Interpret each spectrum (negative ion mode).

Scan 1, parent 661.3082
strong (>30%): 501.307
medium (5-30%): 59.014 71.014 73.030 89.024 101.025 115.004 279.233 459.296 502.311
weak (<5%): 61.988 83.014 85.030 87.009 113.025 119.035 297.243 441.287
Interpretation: Tentative composition C31H49O15-. Energy setting: 27.5.
Assigned peaks: 59.014 C2H3O2- | 71.014 C3H3O2- | 73.030 C3H5O2- | 85.030 C4H5O2- | 89.024 C3H5O3- | 101.025 C4H5O3- | 113.025 C5H5O3- | 115.004 C4H3O4- | 279.233 C18H31O2- | 459.296 C24H43O8- | 501.307 C26H45O9- (C5H4O6 lost)

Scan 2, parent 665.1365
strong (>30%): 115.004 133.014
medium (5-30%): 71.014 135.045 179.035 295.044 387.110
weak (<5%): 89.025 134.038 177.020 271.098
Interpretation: Tentative composition C29H29O18-. Energy setting: 27.5.
Assigned peaks: 71.014 C3H3O2- | 115.004 C4H3O4- | 133.014 C4H5O5- | 135.045 C8H7O2- | 179.035 C9H7O4- | 387.110 C20H19O8-

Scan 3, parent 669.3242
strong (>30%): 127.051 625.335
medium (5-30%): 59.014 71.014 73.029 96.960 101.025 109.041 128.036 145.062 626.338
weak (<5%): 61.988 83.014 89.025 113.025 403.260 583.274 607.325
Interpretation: Mass differences fit CO2 to 625.335. Low-mass fragments fit 145.062 C5H9N2O3-, 128.036 C5H6NO3-, 127.051 C5H7N2O2-, 109.041 C5H5N2O-, 101.025 C4H5O3-, 73.029 C3H5O2-, 71.014 C3H3O2-, 59.014 C2H3O2-. Formula candidates: C32H49N2O13- (86% of fragment height). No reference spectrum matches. Energy setting: 27.5.

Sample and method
Study organism: Raphanus sativus
Instrument: Q Exactive
Title: Reference metabolome of Raphanus sativus, several tissues, redundant spectra removed
